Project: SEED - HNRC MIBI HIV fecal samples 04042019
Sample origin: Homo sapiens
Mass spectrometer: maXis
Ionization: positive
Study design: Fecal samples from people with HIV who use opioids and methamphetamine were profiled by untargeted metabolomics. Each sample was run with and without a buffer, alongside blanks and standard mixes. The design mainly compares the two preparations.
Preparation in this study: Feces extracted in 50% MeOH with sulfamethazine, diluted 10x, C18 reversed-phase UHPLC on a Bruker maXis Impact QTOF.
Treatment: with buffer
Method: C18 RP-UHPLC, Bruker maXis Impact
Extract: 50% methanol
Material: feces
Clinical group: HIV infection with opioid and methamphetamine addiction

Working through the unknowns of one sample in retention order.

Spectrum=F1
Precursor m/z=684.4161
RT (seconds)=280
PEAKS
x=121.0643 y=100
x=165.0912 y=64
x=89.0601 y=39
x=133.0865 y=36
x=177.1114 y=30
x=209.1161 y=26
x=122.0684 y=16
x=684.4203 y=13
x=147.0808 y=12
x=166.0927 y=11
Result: Tentatively OCCOCCOCCOCCOCCOCCOCCOCCOCCOCCOCCOCCOCCOc1ccccc1 (C32H58O14, [M+NH4]+). Likely class: Phenol ethers. Estimated probability 0.59.
Chance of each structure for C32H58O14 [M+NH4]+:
- OCCOCCOCCOCCOCCOCCOCCOCCOCCOCCOCCOCCOCCOc1ccccc1 (0.59)
- not listed (0.41)
Peak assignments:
- 89.0601 C4H9O2+
- 121.0643 C8H9O+
- 147.0808 C10H11O+
- 165.0912 C10H13O2+
- 684.4203 C32H62NO14+ precursor

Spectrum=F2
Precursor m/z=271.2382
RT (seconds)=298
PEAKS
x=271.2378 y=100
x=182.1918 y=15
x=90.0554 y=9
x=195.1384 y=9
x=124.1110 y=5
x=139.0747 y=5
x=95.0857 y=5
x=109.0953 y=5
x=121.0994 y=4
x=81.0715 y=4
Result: Best ion formula, uncertain: C15H31N2O2+. A better scan would help confirm this.

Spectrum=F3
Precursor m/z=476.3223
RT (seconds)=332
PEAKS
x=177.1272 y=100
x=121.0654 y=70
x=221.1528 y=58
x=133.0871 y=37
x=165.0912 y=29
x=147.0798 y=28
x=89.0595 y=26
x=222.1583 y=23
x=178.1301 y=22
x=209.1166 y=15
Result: C24H46NO8+; most likely C24H42O8 as [M+NH4]+. No structure assigned. A better scan would help confirm this. Estimated probability 0.90.
Chance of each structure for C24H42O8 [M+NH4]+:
- CC(C)(C)c1ccc(OCCOCCOCCOCCOCCOCCOCCO)cc1 (in silico) (0.15)
- not listed (0.85)
Peak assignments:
- 89.0595 C4H9O2+
- 121.0654 C8H9O+
- 147.0798 C10H11O+
- 165.0912 C10H13O2+
- 177.1272 C12H17O+

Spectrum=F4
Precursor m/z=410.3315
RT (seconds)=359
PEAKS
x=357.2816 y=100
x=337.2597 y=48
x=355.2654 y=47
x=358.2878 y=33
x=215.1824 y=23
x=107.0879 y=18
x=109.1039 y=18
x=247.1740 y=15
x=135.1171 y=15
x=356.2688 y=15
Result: Fragments with one fitting formula: 135.1171 C10H15+.

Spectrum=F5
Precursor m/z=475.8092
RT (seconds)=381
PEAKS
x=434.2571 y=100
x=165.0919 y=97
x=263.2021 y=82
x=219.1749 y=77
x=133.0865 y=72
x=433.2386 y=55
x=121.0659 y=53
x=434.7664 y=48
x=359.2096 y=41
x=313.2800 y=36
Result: Fragments with one fitting formula: 165.0919 C10H13O2+.

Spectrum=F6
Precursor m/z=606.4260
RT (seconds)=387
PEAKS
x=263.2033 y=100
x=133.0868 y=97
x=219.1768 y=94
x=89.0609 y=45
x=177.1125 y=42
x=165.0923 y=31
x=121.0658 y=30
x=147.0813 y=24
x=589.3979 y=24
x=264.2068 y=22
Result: Not annotated.

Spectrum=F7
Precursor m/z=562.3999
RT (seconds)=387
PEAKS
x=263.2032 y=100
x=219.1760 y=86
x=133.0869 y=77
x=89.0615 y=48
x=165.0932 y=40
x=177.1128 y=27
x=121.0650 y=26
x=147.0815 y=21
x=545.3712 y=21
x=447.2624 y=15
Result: Fragments with one fitting formula: 121.0650 C8H9O+.

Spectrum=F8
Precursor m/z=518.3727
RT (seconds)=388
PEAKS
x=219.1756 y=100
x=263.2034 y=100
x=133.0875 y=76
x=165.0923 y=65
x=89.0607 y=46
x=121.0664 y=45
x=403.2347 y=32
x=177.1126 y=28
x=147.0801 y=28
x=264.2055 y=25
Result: Unassigned.

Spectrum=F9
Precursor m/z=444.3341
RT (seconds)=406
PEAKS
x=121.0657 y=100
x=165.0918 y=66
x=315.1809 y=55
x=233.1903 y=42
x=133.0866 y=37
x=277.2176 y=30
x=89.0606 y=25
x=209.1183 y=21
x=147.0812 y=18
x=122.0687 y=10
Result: Tentatively CC(C)(C)CC(C)(C)c1ccc(OCCOCCOCCOCCOCCO)cc1 (C24H42O6, [M+NH4]+). Estimated probability 0.68.
Chance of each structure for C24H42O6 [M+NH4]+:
- CC(C)(C)CC(C)(C)c1ccc(OCCOCCOCCOCCOCCO)cc1 (0.68)
- CCCCCC(C)(C)c1ccc(OCCOCCOCCOCCOCCO)cc1 (0.04)
- not listed (0.28)
Peak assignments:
- 121.0657 C8H9O+
- 147.0812 C10H11O+
- 165.0918 C10H13O2+
- 209.1183 C12H17O3+
- 233.1903 C16H25O+
- 315.1809 C16H27O6+ (loss of C8H19N)

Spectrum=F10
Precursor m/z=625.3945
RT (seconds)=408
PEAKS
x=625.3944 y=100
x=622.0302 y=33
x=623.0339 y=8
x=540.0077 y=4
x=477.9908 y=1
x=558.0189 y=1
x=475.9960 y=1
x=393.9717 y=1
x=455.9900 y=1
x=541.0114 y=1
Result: Best ion formula, uncertain: C32H58NaO10+. This ion alone may not settle the call.

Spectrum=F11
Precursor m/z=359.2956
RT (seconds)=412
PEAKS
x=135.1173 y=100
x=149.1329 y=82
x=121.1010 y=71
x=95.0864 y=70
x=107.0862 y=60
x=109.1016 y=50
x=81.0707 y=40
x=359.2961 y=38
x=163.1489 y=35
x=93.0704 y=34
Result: Tentatively Lithocholic acid, CC(CCC(=O)O)C1CCC2C3CCC4CC(O)CCC4(C)C3CCC12C (C24H40O3, [M+H-H2O]+). Likely class: Steroids and steroid derivatives. Estimated probability 0.60.
Chance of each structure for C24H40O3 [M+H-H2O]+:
- Lithocholic acid, CC(CCC(=O)O)C1CCC2C3CCC4CC(O)CCC4(C)C3CCC12C (0.60)
- CC(CCC(=O)O)C1CCC2C3CCC4CCCC(O)C4(C)C3CCC12C (0.04)
- 7alpha-Hydroxy-5beta-cholan-24-oic Acid, CC(CCC(=O)O)C1CCC2C3C(O)CC4CCCCC4(C)C3CCC12C (0.03)
- not listed (0.33)
Peak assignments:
- 81.0707 C6H9+
- 93.0704 C7H9+
- 95.0864 C7H11+
- 107.0862 C8H11+
- 109.1016 C8H13+
- 121.1010 C9H13+
- 135.1173 C10H15+
- 149.1329 C11H17+
- 163.1489 C12H19+ (loss of C12H20O2)
- 359.2961 C24H39O2+ precursor

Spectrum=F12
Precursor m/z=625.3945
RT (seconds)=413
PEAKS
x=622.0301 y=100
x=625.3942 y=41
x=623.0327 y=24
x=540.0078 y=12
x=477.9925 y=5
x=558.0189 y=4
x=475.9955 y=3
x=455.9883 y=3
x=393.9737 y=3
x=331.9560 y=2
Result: Best ion formula, uncertain: C32H58NaO10+. This ion alone may not settle the call. Some main peaks are unassigned, so the spectrum may be mixed.

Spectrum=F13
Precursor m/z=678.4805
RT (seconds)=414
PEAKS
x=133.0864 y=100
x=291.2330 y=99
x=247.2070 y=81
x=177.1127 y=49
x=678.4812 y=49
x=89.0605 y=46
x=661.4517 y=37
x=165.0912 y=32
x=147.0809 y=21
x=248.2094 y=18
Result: [M+NH4]+ of C35H64O11; a weak lead is CCCCCCCCCc1ccc(OCCOCCOCCOCCOCCOCCOCCOCCOCCOCCO)cc1 or something close to it. Estimated probability 0.51.
Chance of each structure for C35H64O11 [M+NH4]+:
- CCCCCCCCCc1ccc(OCCOCCOCCOCCOCCOCCOCCOCCOCCOCCO)cc1 (0.27)
- CCCCCCC(C)(C)c1ccc(OCCOCCOCCOCCOCCOCCOCCOCCOCCOCCO)cc1 (0.16)
- CC(C)CC(C)CC(C)c1ccc(OCCOCCOCCOCCOCCOCCOCCOCCOCCOCCO)cc1 (0.04)
- not listed (0.53)
Peak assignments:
- 89.0605 C4H9O2+
- 147.0809 C10H11O+
- 165.0912 C10H13O2+
- 177.1127 C8H17O4+
- 247.2070 C17H27O+
- 291.2330 C19H31O2+
- 661.4517 C35H65O11+ (loss of NH3)
- 678.4812 C35H68NO11+ precursor

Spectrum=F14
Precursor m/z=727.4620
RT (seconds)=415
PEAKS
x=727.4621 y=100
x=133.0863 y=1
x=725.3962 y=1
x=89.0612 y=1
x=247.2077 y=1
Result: Best ion formula, uncertain: C37H68NaO12+. This ion alone may not settle the call.

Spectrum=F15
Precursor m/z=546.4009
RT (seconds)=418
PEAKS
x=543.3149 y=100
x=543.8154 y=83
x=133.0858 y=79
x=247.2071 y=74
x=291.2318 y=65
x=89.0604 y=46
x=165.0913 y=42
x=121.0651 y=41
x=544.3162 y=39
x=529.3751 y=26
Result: C29H56NO8+; most likely C29H52O8 as [M+NH4]+. No structure assigned. Estimated probability 0.81.
Chance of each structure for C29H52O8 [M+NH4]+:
- CCCCCCCCCc1ccc(OCCOCCOCCOCCOCCOCCOCCO)cc1 (0.44)
- CCCCCCCCCc1ccccc1OCCOCCOCCOCCOCCOCCOCCO (0.04)
- not listed (0.52)
Peak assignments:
- 121.0651 C8H9O+
- 165.0913 C10H13O2+
- 247.2071 C17H27O+
- 291.2318 C19H31O2+
- 529.3751 C29H53O8+ (loss of NH3)
